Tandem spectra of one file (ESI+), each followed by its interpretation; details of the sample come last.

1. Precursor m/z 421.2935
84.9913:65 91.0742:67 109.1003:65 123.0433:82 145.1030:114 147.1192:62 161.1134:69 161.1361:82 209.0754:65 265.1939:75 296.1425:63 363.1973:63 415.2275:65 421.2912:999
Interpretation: Best ion formula, uncertain: C23H42NaO5+. This ion alone may not settle the call. tR 7.6 min.

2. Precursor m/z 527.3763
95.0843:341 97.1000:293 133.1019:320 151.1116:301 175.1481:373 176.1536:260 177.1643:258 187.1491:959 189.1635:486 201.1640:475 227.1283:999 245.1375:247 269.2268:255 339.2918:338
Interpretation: Best ion formula, uncertain: C33H51O5+. This scan alone may not settle the call. Confidence 0.72. tR 7.8 min.
Peak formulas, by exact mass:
- 133.1019: C10H13+
- 151.1116: C10H15O+
- 175.1481: C13H19+
- 177.1643: C13H21+
- 187.1491: C14H19+
- 189.1635: C14H21+
- 201.1640: C15H21+
- 227.1283: C12H19O4+
- 245.1375: C12H21O5+
- 269.2268: C20H29+

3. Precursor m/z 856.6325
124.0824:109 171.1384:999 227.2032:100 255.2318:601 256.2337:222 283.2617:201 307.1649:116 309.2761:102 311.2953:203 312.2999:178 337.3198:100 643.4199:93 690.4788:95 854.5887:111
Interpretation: Likely formula C44H86O14 ([M+NH4]+, ion C44H90NO14+). This scan alone may not settle the call. Confidence 0.92. tR 8.4 min.
Peak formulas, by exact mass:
- 171.1384: C10H19O2+
- 255.2318: C16H31O2+
- 283.2617: C18H35O2+
- 311.2953: C20H39O2+
Structure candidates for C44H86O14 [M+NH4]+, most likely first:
- CCCCCCCCCCCC(=O)OCCOCCOCCOCCOCCOCCOCCOCCOCCOCCOCCOC(=O)CCCCCCCCC, p=0.22
- CCCCCCCCCCCCCC(=O)OCCOCCOCCOCCOCCOCCOCCOCCOCCOCCOCCOC(=O)CCCCCCC (in silico), p=0.15
- not listed, p=0.63

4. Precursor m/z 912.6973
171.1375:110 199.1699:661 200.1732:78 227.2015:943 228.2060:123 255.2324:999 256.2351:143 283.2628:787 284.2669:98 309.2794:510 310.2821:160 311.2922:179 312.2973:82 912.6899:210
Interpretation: Best ion formula, uncertain: C48H98NO14+. Confidence 0.53. tR 9.1 min.
Peak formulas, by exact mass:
- 171.1375: C10H19O2+
- 199.1699: C12H23O2+
- 227.2015: C14H27O2+
- 255.2324: C16H31O2+
- 283.2628: C18H35O2+
- 912.6899: C48H98NO14+ (precursor)
Structure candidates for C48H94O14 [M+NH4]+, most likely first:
- CCCCCCCCCCCCCCCC(=O)OCCOCCOCCOCCOCCOCCOCCOCCOCCOCCOCCOC(=O)CCCCCCCCC, p=0.15
- CCCCCCCCCCCCCC(=O)OCCOCCOCCOCCOCCOCCOCCOCCOCCOCCOCCOC(=O)CCCCCCCCCCC (in silico), p=0.09
- not listed, p=0.76

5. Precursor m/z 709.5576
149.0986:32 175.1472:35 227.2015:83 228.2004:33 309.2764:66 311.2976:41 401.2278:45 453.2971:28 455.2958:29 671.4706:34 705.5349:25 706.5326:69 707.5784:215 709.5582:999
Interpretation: Formula: undetermined. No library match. tR 9.2 min.

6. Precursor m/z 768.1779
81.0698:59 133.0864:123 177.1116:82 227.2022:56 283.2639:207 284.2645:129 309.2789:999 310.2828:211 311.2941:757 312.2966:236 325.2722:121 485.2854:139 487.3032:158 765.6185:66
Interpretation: Small ions: 133.0864 C6H13O3+, 81.0698 C6H9+. Formula: undetermined. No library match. tR 9.2 min.

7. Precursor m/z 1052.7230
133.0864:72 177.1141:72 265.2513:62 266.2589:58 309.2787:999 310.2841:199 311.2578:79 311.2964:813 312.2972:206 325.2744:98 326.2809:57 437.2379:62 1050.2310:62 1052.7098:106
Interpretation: Small ions: 133.0864 C6H13O3+. Formula: undetermined. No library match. tR 9.3 min.

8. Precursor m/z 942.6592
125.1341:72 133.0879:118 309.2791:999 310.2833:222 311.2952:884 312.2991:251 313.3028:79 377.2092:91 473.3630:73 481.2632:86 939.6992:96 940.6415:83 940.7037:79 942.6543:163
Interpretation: Formula: undetermined. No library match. tR 9.4 min.

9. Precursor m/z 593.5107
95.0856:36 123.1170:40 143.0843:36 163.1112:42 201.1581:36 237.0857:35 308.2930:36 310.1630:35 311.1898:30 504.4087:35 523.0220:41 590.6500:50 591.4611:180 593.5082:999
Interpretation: Small ions: 123.1170 C9H15+, 95.0856 C7H11+. Formula: undetermined. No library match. tR 9.8 min.

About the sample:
Organism or sample type: Homo sapiens
Mass spectrometer: maXis
Study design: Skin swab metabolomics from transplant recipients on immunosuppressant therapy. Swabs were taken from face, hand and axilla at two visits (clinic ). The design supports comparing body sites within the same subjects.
Preparation in this study: Skin sampled with 50% ethanol-soaked cotton swabs, extracted with 100% methanol, internal standards sulfamethizole and sulfachloropyridazine; reverse-phase C18 LC-MS, ESI positive, maXis Impact HD.
Sample metadata: extract: methanol 100%; side: Right; method: reverse phase C18, ESI positive, maXis Impact HD; clinical group: transplant recipients, chronic illness; material: face skin swab; treatment: immunosuppressant therapy after organ transplant; time: lab visit
Title: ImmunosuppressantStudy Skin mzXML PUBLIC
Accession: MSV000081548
